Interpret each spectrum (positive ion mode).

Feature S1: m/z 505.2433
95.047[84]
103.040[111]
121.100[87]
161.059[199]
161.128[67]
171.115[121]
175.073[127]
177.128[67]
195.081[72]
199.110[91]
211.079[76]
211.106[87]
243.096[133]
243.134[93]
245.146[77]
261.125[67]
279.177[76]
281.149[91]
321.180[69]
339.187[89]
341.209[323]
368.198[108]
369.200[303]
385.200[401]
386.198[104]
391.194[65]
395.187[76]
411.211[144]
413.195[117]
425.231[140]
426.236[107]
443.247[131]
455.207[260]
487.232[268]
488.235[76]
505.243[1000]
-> Tentative composition C27H37O9+. Estimated probability 0.76. It comes off at 5.0 min.
Peaks: m/z 95.047 C6H7O+; m/z 121.100 C9H13+; m/z 161.059 C10H9O2+; m/z 171.115 C13H15+; m/z 175.073 C11H11O2+; m/z 177.128 C12H17O+; m/z 199.110 C14H15O+; m/z 211.079 C7H15O7+; m/z 243.134 C16H19O2+; m/z 261.125 C19H17O+; m/z 279.177 C13H27O6+; m/z 281.149 C19H21O2+; m/z 321.180 C22H25O2+; m/z 341.209 C22H29O3+; m/z 369.200 C23H29O4+; m/z 385.200 C23H29O5+; m/z 391.194 C18H31O9+; m/z 411.211 C25H31O5+; m/z 413.195 C24H29O6+; m/z 425.231 C26H33O5+; m/z 455.207 C26H31O7+; m/z 487.232 C27H35O8+; m/z 505.243 precursor

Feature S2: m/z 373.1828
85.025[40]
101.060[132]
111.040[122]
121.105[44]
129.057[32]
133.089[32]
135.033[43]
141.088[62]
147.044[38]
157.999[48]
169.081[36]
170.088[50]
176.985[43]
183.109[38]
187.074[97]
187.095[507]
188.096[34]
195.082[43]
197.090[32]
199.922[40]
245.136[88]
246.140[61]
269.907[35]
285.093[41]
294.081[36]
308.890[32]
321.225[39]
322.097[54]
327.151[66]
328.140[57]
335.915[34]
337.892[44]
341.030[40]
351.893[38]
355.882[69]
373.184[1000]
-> Tentative composition C18H29O8+. This scan alone may not settle the call. Estimated probability 0.89. It comes off at 5.2 min.
Peaks: m/z 101.060 C5H9O2+; m/z 141.088 C8H13O2+; m/z 187.074 C12H11O2+; m/z 187.095 C9H15O4+; m/z 245.136 C12H21O5+; m/z 285.093 C13H17O7+; m/z 373.184 precursor

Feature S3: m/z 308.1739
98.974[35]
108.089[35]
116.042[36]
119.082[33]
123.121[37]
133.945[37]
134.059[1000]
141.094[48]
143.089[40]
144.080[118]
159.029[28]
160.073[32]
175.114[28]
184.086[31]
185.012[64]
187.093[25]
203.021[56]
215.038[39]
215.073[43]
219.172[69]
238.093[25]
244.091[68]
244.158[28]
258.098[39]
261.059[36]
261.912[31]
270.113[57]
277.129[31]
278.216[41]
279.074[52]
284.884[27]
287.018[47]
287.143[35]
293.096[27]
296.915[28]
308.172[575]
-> Likely formula C19H21N3O ([M+H]+, ion C19H22N3O+). This scan alone may not settle the call. Estimated probability 0.85. It comes off at 5.2 min.
Chance of each structure for C19H21N3O [M+H]+: Evodiamide, CNc1ccccc1C(=O)N(C)CCc1c[nH]c2ccccc12, p=0.31; CNc1ccccc1C(=O)NCCCc1c[nH]c2ccccc12 (in silico), p=0.03; none of these, p=0.66
Peaks: m/z 134.059 C8H8NO+; m/z 144.080 C10H10N+; m/z 308.172 precursor

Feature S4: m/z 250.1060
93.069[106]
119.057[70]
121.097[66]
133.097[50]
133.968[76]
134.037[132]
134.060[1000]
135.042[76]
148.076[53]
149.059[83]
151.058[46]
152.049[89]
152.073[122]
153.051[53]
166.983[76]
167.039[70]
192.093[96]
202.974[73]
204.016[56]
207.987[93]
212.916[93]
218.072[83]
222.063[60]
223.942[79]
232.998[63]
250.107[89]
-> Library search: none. Formula candidates: C13H16NO4+ (43% of fragment height). It comes off at 5.1 min.

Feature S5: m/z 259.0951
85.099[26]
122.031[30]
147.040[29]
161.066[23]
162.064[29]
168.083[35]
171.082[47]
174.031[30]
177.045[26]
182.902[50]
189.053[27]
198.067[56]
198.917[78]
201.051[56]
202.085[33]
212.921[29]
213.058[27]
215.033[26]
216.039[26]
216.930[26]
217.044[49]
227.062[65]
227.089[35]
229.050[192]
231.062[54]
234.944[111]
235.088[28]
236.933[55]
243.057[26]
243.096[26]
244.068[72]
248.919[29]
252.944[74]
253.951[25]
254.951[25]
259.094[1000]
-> The ion is C15H15O4+. This scan alone may not settle the call. It comes off at 4.9 min.

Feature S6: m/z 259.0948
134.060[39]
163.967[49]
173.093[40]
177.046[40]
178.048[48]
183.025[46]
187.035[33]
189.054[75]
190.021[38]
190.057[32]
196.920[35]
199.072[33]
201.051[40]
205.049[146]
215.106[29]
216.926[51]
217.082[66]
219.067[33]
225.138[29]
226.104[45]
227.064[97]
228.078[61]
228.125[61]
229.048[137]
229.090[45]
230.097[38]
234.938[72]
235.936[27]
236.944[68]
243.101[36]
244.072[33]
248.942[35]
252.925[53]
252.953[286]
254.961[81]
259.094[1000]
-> The ion is C15H15O4+. This scan alone may not settle the call. It comes off at 5.1 min.

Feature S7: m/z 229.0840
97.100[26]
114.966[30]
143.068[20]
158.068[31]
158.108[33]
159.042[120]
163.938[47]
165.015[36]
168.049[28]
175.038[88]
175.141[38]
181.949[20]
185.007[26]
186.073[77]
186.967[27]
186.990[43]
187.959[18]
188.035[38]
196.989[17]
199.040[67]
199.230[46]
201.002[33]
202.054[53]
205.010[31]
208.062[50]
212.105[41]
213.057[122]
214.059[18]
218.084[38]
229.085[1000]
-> The ion is C14H13O3+. This scan alone may not settle the call. It comes off at 4.9 min.

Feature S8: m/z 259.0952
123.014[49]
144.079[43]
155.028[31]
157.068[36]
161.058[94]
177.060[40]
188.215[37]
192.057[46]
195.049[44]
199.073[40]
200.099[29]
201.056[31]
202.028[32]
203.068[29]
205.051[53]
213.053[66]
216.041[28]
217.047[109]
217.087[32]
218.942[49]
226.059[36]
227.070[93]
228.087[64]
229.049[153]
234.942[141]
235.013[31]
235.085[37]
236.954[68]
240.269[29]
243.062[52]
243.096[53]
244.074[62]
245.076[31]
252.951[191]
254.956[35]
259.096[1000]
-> The ion is C15H15O4+. This scan alone may not settle the call. It comes off at 5.0 min.

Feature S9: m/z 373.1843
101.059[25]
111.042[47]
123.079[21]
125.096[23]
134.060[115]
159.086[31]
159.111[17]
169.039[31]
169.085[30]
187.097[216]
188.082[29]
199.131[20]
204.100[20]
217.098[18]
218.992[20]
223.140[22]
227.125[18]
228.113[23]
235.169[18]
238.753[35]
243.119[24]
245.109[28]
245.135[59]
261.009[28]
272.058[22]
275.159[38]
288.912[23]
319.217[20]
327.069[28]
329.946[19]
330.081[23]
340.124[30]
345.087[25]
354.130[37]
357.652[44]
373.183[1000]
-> The ion is C18H29O8+. This scan alone may not settle the call. It comes off at 5.2 min.

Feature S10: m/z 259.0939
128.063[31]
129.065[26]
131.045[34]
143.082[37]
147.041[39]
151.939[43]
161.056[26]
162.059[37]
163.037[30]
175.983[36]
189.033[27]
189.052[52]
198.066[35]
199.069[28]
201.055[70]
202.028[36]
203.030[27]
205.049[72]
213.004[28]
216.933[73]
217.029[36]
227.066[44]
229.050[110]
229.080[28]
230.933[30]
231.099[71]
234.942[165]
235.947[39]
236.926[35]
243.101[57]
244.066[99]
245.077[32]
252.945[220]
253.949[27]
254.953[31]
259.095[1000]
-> The ion is C15H15O4+. This scan alone may not settle the call. It comes off at 4.9 min.

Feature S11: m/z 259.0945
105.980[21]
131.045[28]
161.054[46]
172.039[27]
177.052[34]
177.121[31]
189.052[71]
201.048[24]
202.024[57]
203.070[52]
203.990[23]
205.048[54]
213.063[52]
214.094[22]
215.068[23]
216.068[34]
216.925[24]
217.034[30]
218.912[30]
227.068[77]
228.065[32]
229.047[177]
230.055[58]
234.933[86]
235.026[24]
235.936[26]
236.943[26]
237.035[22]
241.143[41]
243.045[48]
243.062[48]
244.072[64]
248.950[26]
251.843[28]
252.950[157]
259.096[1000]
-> The ion is C15H15O4+. This scan alone may not settle the call. It comes off at 5.0 min.

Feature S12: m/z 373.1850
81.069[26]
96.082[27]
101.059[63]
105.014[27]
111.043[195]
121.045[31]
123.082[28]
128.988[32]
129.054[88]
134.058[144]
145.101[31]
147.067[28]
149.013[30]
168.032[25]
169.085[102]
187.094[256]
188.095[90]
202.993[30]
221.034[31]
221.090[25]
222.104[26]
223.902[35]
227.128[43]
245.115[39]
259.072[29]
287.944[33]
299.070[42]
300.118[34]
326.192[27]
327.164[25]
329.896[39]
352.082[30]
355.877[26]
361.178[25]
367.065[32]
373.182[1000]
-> The ion is C18H29O8+. This scan alone may not settle the call. Estimated probability 0.94. It comes off at 5.2 min.
Peaks: m/z 81.069 C6H9+; m/z 101.059 C5H9O2+; m/z 111.043 C6H7O2+; m/z 129.054 C6H9O3+; m/z 145.101 C11H13+; m/z 169.085 C9H13O3+; m/z 187.094 C9H15O4+; m/z 245.115 C15H17O3+; m/z 373.182 precursor

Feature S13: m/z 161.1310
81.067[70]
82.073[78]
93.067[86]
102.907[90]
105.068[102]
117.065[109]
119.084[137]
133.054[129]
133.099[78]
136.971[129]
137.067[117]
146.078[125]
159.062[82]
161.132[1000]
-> The ion is C12H17+. This scan alone may not settle the call. It comes off at 5.1 min.

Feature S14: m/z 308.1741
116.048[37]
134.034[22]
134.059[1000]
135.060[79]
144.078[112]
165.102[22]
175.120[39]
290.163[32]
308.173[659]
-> Likely Evodiamide, CNc1ccccc1C(=O)N(C)CCc1c[nH]c2ccccc12 (C19H21N3O, [M+H]+). Estimated probability 0.74. It comes off at 5.2 min.
Chance of each structure for C19H21N3O [M+H]+: Evodiamide, CNc1ccccc1C(=O)N(C)CCc1c[nH]c2ccccc12, p=0.74; none of these, p=0.26
Peaks: m/z 134.059 C8H8NO+; m/z 144.078 C10H10N+; m/z 308.173 precursor

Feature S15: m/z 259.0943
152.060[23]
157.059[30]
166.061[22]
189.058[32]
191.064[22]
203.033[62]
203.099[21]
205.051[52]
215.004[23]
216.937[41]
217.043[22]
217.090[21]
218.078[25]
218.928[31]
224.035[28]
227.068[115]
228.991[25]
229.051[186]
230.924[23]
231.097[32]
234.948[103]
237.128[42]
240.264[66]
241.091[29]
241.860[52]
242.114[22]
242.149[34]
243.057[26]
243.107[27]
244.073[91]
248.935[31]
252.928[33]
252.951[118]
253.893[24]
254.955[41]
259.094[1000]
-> The ion is C15H15O4+. This scan alone may not settle the call. It comes off at 5.0 min.

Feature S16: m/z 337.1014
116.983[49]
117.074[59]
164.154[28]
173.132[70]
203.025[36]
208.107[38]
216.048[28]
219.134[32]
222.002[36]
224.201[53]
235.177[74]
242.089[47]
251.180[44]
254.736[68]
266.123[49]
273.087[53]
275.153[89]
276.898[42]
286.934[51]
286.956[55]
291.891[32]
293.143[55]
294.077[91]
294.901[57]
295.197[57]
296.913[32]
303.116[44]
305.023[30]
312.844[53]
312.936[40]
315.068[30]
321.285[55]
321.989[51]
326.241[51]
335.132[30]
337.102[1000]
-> Tentative composition C18H18NaO5+. This ion alone may not settle the call. It comes off at 5.0 min.

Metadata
Source: Citrus sinensis
Acquired on: maXis 4G
Study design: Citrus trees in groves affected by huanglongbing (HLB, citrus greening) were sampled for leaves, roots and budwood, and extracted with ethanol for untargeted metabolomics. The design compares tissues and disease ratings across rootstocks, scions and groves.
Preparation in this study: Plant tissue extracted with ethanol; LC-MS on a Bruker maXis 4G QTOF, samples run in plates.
Hlb disease rating: 3
Material: Leaf
Genotype: rootstock: Cleopatra Mandarin
Strain: Temple
Data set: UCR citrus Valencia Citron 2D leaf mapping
